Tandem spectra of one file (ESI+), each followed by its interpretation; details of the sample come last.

Spectrum(id="F1", precursorMz=325.1395, chargeState="1+", m_z=[325.1386, 307.1271, 140.0706, 183.0766, 308.1128, 293.1134, 280.1177, 261.1142, 279.1311, 101.0420, 289.1115, 262.1071, 201.0906, 173.0964, 307.1647, 215.1059, 124.0757, 191.1061, 219.1023, 265.1165, 243.1012, 189.0907], intensity=[100, 59, 53, 52, 25, 24, 24, 22, 21, 21, 18, 16, 15, 14, 14, 14, 14, 13, 12, 12, 12, 11], annotation=["C15H21N2O6+ precursor", "", "C7H10NO2+", "C8H11N2O3+", "C15H18NO6+ (NH3 lost)", "C14H17N2O5+ (CH4O lost)", "C14H18NO5+ (CH3NO lost)", "", "", "", "", "C14H16NO4+ (CH5NO2 lost)", "C13H13O2+", "C12H13O+", "", "C14H15O2+", "C7H10NO+", "C12H15O2+", "C13H15O3+", "", "", "C12H13O2+"])
ID: Composition C15H21N2O6+; not identified further. A better scan would help confirm this. Confidence 0.92. Retention 205 s.

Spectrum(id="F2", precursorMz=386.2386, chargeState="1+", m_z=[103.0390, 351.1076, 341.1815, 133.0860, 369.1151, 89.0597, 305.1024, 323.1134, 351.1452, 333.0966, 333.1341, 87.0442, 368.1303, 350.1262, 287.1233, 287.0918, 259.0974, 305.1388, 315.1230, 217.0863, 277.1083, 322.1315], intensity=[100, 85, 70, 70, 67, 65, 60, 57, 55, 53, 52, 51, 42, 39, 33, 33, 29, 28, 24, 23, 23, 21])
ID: Ion formula probably C16H36NO9+. Much of the strong signal is not assigned to this ion. Retention 204 s.

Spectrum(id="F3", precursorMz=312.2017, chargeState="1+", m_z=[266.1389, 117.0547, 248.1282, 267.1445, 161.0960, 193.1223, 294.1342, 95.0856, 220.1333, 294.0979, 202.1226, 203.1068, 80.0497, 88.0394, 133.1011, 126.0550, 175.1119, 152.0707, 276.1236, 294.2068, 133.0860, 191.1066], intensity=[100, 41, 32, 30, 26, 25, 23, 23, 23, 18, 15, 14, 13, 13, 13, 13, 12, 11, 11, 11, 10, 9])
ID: C13H30NO7+; most likely C13H26O7 as [M+NH4]+. No structure assigned. Retention 202 s.

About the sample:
Source given for the study: environmental samples
Acquired on: Q Exactive
Study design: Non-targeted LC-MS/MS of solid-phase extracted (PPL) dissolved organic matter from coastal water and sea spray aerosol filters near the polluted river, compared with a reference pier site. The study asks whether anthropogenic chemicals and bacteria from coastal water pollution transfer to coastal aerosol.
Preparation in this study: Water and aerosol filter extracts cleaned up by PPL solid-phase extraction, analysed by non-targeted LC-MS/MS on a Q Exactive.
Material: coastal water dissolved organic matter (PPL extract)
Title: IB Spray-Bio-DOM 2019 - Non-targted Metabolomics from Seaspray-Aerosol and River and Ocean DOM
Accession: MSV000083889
